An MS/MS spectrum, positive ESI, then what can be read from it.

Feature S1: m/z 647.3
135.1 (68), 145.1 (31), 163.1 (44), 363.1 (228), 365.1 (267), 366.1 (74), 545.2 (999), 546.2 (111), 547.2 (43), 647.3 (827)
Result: [M+Na]+ of C27H44O16; probably Kanokoside D, CC(C)CC(=O)OC1OC=C(COC2OC(COC3OC(CO)C(O)C(O)C3O)C(O)C(O)C2O)C2CC(O)C(CO)C12 or a near isomer. Observed at 2.2 min.
Candidates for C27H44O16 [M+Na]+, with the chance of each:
0.45 Kanokoside D, CC(C)CC(=O)OC1OC=C(COC2OC(COC3OC(CO)C(O)C(O)C3O)C(O)C(O)C2O)C2CC(O)C(CO)C12
0.06 CC(C)CC(=O)OC1OC=C(COC2OC(COC3OC(CO)C(O)C(O)C3O)C(O)C(O)C2O)C2CCC(O)(CO)C12 (in silico)
0.49 other

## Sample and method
Mass spectrometer: Maxis II HD Bruker q-TOF
Study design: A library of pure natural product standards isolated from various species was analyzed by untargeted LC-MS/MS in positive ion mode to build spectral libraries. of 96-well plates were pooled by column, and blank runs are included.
Run type: standard
Title: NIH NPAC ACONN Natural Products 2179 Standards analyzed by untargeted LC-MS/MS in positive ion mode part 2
